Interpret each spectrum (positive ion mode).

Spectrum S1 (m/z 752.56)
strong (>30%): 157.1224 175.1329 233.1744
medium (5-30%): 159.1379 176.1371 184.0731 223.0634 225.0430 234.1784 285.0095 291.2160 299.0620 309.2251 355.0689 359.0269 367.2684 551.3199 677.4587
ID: Reads as siloxane background ion. This scan alone may not settle the call. RT = 63.3 min

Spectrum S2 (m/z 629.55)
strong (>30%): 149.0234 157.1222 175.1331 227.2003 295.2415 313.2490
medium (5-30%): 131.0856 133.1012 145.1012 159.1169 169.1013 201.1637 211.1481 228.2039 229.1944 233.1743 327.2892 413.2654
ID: Small ions: 169.1013 C13H13+, 131.0856 C10H11+. RT = 63.3 min

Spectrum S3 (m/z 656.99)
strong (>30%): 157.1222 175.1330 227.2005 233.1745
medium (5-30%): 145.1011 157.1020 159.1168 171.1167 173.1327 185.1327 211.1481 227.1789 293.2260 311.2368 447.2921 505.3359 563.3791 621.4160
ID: Small ions: 173.1327 C13H17+, 157.1020 C12H13+. RT = 63.3 min

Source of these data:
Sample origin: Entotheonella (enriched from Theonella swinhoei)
Instrument: Q Exactive
Study: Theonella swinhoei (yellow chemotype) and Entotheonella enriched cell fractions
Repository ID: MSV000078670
